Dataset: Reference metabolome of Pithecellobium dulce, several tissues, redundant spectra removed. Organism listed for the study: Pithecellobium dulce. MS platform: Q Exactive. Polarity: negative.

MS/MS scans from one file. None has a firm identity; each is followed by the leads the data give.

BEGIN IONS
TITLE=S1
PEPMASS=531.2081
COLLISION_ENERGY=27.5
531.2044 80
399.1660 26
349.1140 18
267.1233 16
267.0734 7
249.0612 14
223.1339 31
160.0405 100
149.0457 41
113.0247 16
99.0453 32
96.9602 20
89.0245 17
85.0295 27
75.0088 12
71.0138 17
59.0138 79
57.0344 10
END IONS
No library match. Candidate ion formulas, none certain: C25H31N4O9- (score 0.27, explains 95%). Mass differences fit C5H8O4 to 399.1660. Small ions: 149.0457 C5H9O5-, 113.0247 C5H5O3-, 99.0453 C5H7O2-, 89.0245 C3H5O3-, 85.0295 C4H5O2-, 75.0088 C2H3O3-, 71.0138 C3H3O2-, 59.0138 C2H3O2-, 57.0344 C3H5O-. Possible markers: 113.0247 (hexuronic acid or hexose fragment), 89.0245 (lactate).

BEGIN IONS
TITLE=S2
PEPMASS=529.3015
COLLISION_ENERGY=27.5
309.2079 2
294.2157 12
293.2122 100 C18H29O3-
275.2016 6 C18H27O2-
253.0928 32 C9H17O8-
223.1340 5 C13H19O3-
195.1392 8 C12H19O2-
161.0456 3
113.0246 3
101.0246 7 C4H5O3-
89.0245 5 C3H5O3-
71.0138 6 C3H3O2-
61.9884 2
59.0138 8 C2H3O2-
END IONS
Tentatively the lipid MGMG 18:3;O (C27H46O10, [M-H]-). Confidence 0.59.

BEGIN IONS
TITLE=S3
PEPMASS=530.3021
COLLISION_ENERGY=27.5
530.3042 19 C24H50ClNO7P- precursor
481.3124 12
480.3094 74
280.2365 8
279.2327 5 C18H31O2-
256.2364 10
255.2329 100 C16H31O2-
224.0693 9
168.0432 3
152.9960 3
113.0246 4
88.9881 3
85.0295 3
78.9591 18
75.0088 3
71.0139 3
61.9883 3
59.0139 2
END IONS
Probably LPC 16:0, C24H50NO7P, as [M+Cl]-. Confidence 0.84.

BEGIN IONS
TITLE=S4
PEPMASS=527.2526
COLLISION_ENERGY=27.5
527.2526 100 C23H43O11S- precursor
299.0447 3 C9H15O9S-
225.0074 20 C6H9O7S-
206.9968 4 C6H7O6S-
164.9865 11 C4H5O5S-
152.9864 7 C3H5O5S-
148.9916 6 C4H5O4S-
134.9763 4 C3H3O4S-
125.0245 3 C6H5O3-
122.9758 5 C2H3O4S-
106.9811 3 C2H3O3S-
101.0244 3 C4H5O3-
94.9809 15 CH3O3S-
85.0295 3 C4H5O2-
80.9652 59 HO3S-
79.9574 7
78.9860 5 CH3O2S-
71.0140 7 C3H3O2-
END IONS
Tentatively the lipid SQMG 14:0 (C23H44O11S, [M-H]-). Confidence 0.52.

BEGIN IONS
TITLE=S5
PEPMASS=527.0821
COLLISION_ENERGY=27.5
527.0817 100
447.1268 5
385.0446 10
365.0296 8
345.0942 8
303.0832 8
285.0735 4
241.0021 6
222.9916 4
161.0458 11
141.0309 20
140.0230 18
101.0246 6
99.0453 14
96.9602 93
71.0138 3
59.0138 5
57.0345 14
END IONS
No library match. No formula scored well. Small ions: 161.0458 C6H9O5-, 141.0309 C5H5N2O3-, 101.0246 C4H5O3-, 99.0453 C5H7O2-, 59.0138 C2H3O2-, 57.0345 C3H5O-.

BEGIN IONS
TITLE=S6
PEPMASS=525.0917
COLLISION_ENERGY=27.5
525.0915 100 C19H25O15S- precursor
463.0913 2
381.0511 4 C13H17O11S-
363.0390 2 C13H15O10S-
241.0021 3 C6H9O8S-
161.0459 10 C6H9O5-
139.0403 20 C7H7O3-
125.0255 2 C6H5O3-
124.0169 18 C6H4O3-•
123.0090 2
101.0245 7 C4H5O3-
99.0453 17 C5H7O2-
96.9602 54 HO4S-
85.0294 2
79.9574 4
71.0139 2 C3H3O2-
59.0137 4 C2H3O2-
57.0345 22 C3H5O-
END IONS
Likely formula C19H26O15S ([M-H]-, ion C19H25O15S-). Confidence 0.81.

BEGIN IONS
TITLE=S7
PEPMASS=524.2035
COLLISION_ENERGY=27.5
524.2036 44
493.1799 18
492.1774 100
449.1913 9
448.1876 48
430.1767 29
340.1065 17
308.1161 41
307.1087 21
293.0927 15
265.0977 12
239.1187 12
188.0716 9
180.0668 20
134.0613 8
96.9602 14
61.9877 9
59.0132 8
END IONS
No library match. Candidate ion formulas, none certain: C27H30N3O8- (score 0.59, explains 83%); C28H34N3O3S2- (score 0.09, explains 87%). The first would be C27H31N3O8 as [M-H]-. Assuming C27H30N3O8-: assigned ions: 492.1774 C26H26N3O7-, 448.1876 C25H26N3O5-, 430.1767 C25H24N3O4-, 307.1087 C18H15N2O3-, 293.0927 C17H13N2O3-, 265.0977 C16H13N2O2-, 239.1187 C15H15N2O-, 188.0716 C11H10NO2-, 180.0668 C9H10NO3-, 134.0613 C8H8NO-, 59.0132 C2H3O2-. Mass differences fit CH4O to 492.1774.

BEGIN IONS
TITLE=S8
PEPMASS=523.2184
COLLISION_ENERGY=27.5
479.1232 7
437.1119 10
391.1382 7
362.1693 14
361.1656 100 C20H25O6-
346.1420 9
343.1191 8 C19H19O6-
195.0665 5 C10H11O4-
179.0715 8 C10H11O3-
165.0558 27 C9H9O3-
150.0325 6
147.0454 5 C9H7O2-
122.0377 11 C7H6O2-•
121.0296 13 C7H5O2-
109.0297 5 C6H5O2-
96.9602 27
85.0295 7 C4H5O2-
59.0138 7 C2H3O2-
END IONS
Tentatively COc1cc(CC(CO)C(CO)Cc2ccc(OC3OC(CO)C(O)C(O)C3O)c(OC)c2)ccc1O or a related isomer (C26H36O11, [M-H]-). Confidence 0.51.
Structure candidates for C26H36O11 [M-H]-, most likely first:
- Secoisolariciresinol monoglucoside, COc1cc(CC(CO)C(COC2OC(CO)C(O)C(O)C2O)Cc2ccc(O)c(OC)c2)ccc1O: 30%
- COc1cc(CC(CO)C(CO)Cc2ccc(OC3OC(CO)C(O)C(O)C3O)c(OC)c2)ccc1O: 29%
- none of these: 41%

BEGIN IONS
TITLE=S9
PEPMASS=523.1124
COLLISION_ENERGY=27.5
523.1132 54 C20H27O14S- precursor
479.1229 45 C19H27O12S-
438.1162 11
437.1123 84 C17H25O11S-
391.1389 24
343.1185 25 C19H19O6-
243.1233 7 C12H19O5-
241.0021 10 C6H9O8S-
195.0662 12 C10H11O4-
165.0557 11 C9H9O3-
164.9863 8 C4H5O5S-
150.0324 18 C8H6O3-•
103.0040 9 C3H3O4-
96.9602 100 HO4S-
85.0295 10 C4H5O2-
79.9574 6
71.0138 6 C3H3O2-
59.0138 21 C2H3O2-
END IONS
Ion formula probably C20H27O14S-. Confidence 0.82.

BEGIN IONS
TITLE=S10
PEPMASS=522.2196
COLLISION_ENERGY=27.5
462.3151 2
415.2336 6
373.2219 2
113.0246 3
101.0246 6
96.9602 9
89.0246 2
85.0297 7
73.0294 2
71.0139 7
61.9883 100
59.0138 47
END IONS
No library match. Candidate ion formulas, none certain: C23H40NO8S2- (score 0.19, explains 91%). Small ions: 101.0246 C4H5O3-, 85.0297 C4H5O2-, 71.0139 C3H3O2-, 59.0138 C2H3O2-.

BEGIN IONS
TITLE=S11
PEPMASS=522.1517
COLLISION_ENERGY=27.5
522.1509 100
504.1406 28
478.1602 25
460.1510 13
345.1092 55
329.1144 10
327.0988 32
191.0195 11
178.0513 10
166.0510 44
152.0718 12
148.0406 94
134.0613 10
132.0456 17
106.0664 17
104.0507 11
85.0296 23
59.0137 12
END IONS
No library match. Candidate ion formulas, none certain: C26H24N3O9- (score 0.35, explains 88%). Small ions: 152.0718 C8H10NO2-, 106.0664 C7H8N-, 104.0507 C7H6N-, 85.0296 C4H5O2-, 59.0137 C2H3O2-.

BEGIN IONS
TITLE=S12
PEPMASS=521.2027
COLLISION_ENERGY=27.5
521.2026 100 C26H33O11- precursor
390.1635 9
389.1604 67 C21H25O7-
374.1370 26 C20H22O7-•
371.1495 11 C21H23O6-
359.1133 18 C19H19O7-
356.1263 8 C20H20O6-•
343.1191 7 C19H19O6-
341.1032 13 C19H17O6-
326.0791 5
325.1073 5 C19H17O5-
225.1499 7 C13H21O3-
139.0403 6 C7H7O3-
96.9602 7
89.0245 15 C3H5O3-
85.0296 9 C4H5O2-
71.0138 21 C3H3O2-
59.0138 39 C2H3O2-
END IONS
Tentatively COc1cc2c(cc1O)C(c1cc(OC)c(O)c(OC)c1)C(COC1OCC(O)C(O)C1O)C(CO)C2 or a related isomer (C26H34O11, [M-H]-). Class: Lignan glycosides. Confidence 0.50.

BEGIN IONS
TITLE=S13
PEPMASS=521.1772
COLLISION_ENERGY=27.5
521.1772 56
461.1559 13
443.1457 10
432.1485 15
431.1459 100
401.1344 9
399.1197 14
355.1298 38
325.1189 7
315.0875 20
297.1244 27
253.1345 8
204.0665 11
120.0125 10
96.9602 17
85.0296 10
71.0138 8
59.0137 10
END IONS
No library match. Candidate ion formulas, none certain: C25H33N2O6S2- (score 0.09, explains 95%). Small ions: 85.0296 C4H5O2-, 71.0138 C3H3O2-, 59.0137 C2H3O2-.

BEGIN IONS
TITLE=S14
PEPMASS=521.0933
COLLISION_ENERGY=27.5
490.1617 3
389.2544 13
350.0905 2
306.1011 2
291.0776 2
191.0200 2
96.9603 3
88.9881 100 C2HO4-
85.0296 6 C4H5O2-
71.0139 2
61.9883 3
60.9931 14 CHO3-
59.0138 4 C2H3O2-
END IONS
Ion formula probably C23H21O14-. Confidence 0.52.

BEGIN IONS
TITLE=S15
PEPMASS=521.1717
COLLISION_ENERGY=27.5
180.0595 3
179.0562 100 C6H11O6-
161.0457 14 C6H9O5-
143.0352 3
131.0349 5 C5H7O4-
97.0295 2
89.0245 6 C3H5O3-
87.0089 2
85.0295 11 C4H5O2-
83.0139 2
75.0088 13 C2H3O3-
71.0139 5 C3H3O2-
59.0138 8 C2H3O2-
END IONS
Ion formula probably C18H33O17-. Confidence 0.67.
